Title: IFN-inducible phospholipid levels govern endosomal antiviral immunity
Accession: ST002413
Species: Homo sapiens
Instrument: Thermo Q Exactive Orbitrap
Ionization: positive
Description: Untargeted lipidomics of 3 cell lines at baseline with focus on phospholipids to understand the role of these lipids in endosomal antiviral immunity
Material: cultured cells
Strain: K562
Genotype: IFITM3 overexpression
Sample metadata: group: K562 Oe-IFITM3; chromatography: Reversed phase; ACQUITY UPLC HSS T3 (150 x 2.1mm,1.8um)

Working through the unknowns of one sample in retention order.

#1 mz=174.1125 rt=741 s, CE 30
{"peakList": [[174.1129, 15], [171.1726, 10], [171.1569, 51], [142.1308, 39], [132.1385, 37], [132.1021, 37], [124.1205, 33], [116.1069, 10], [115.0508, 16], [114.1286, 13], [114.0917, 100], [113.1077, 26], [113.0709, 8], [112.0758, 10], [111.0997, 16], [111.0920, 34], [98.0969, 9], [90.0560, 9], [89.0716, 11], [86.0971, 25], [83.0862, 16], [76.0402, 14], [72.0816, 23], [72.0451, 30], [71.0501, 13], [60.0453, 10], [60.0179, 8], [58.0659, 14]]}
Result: C8H16NO3+; most likely C8H15NO3 as [M+H]+. No structure assigned. Estimated probability 0.79.
Peak formulas, by exact mass: 58.0659 C3H8N+ | 60.0453 C2H6NO+ | 71.0501 C4H7O+ | 72.0451 C3H6NO+ | 72.0816 C4H10N+ | 76.0402 C2H6NO2+ loss of C6H10O | 83.0862 C6H11+ loss of C2H5NO3 | 86.0971 C5H12N+ loss of C3H4O3 | 90.0560 C3H8NO2+ loss of C5H8O | 98.0969 C6H12N+ loss of C2H4O3 | 112.0758 C6H10NO+ loss of C2H6O2 | 114.0917 C6H12NO+ loss of C2H4O2 | 116.1069 C6H14NO+ loss of C2H2O2 | 132.1021 C6H14NO2+ loss of C2H2O | 174.1129 C8H16NO3+ (precursor)

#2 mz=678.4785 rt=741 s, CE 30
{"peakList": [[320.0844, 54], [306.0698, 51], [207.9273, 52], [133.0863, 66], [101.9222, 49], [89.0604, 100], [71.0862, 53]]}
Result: [M+NH4]+ of C35H64O11; best candidate, uncertain: CCCCCCCCCc1ccc(OCCOCCOCCOCCOCCOCCOCCOCCOCCOCCO)cc1. Estimated probability 0.57.
Structure candidates for C35H64O11 [M+NH4]+, most likely first: 0.57 CCCCCCCCCc1ccc(OCCOCCOCCOCCOCCOCCOCCOCCOCCOCCO)cc1 | 0.43 not listed
Peak formulas, by exact mass: 71.0862 C5H11+ | 89.0604 C4H9O2+ | 133.0863 C6H13O3+

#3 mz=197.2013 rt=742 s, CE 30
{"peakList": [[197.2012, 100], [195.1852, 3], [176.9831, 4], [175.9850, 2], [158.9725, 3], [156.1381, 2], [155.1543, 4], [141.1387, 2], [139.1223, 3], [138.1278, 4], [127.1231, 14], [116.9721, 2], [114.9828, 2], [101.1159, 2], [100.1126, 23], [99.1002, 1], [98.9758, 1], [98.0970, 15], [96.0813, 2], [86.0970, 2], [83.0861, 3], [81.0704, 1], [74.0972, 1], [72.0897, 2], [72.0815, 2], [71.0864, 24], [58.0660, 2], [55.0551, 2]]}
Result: C12H25N2+; most likely C12H24N2 as [M+H]+. No structure assigned. Estimated probability 0.80.
Peak formulas, by exact mass: 55.0551 C4H7+ | 58.0660 C3H8N+ | 71.0864 C5H11+ | 72.0815 C4H10N+ | 74.0972 C4H12N+ | 83.0861 C6H11+ | 86.0970 C5H12N+ | 96.0813 C6H10N+ | 98.0970 C6H12N+ loss of C6H13N | 100.1126 C6H14N+ loss of C6H11N | 127.1231 C7H15N2+ loss of C5H10 | 138.1278 C9H16N+ loss of C3H9N | 141.1387 C8H17N2+ loss of C4H8 | 155.1543 C9H19N2+ loss of C3H6 | 197.2012 C12H25N2+ (precursor)

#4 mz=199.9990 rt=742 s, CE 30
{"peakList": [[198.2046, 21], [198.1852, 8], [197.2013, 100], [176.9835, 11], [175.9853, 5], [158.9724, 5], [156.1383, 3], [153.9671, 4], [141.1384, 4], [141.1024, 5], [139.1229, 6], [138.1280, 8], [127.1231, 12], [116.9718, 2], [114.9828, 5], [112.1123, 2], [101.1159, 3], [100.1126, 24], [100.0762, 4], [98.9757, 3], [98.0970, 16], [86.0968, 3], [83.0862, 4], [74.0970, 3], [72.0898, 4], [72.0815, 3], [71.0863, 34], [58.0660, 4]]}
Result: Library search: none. No formula scored well. The spectrum may be mixed.

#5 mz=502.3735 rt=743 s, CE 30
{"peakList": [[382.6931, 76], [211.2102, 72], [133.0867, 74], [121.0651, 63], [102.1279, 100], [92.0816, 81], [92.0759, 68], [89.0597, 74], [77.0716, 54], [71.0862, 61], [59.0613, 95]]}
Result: Best ion formula, uncertain: C27H52NO7+. Much of the strong signal is not assigned to this ion.

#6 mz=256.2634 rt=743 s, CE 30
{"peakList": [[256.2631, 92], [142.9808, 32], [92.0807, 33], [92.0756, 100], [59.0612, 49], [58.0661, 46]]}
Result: Best ion formula, uncertain: C16H34NO+. Much of the strong signal is not assigned to this ion.

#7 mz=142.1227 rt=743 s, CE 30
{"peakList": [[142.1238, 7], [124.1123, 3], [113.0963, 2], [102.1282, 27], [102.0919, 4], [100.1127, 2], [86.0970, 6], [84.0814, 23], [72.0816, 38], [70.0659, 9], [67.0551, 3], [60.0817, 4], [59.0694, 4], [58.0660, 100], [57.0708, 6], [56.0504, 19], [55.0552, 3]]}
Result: C8H16NO+; most likely C8H15NO as [M+H]+. No structure assigned. Estimated probability 0.80. The spectrum may be mixed.
Peak formulas, by exact mass: 56.0504 C3H6N+ loss of C5H10O | 57.0708 C4H9+ loss of C4H7NO | 58.0660 C3H8N+ loss of C5H8O | 70.0659 C4H8N+ loss of C4H8O | 72.0816 C4H10N+ loss of C4H6O | 84.0814 C5H10N+ loss of C3H6O | 86.0970 C5H12N+ loss of C3H4O | 102.0919 C5H12NO+ loss of C3H4 | 142.1238 C8H16NO+ (precursor)

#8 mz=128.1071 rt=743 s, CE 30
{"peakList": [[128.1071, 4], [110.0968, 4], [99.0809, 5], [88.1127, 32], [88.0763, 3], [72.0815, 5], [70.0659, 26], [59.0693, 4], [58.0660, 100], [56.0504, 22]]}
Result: C7H14NO+; most likely C7H13NO as [M+H]+. No structure assigned. Estimated probability 0.86. The spectrum may be mixed.
Peak formulas, by exact mass: 56.0504 C3H6N+ loss of C4H8O | 58.0660 C3H8N+ loss of C4H6O | 70.0659 C4H8N+ loss of C3H6O | 72.0815 C4H10N+ loss of C3H4O | 99.0809 C6H11O+ loss of CH3N | 128.1071 C7H14NO+ (precursor)
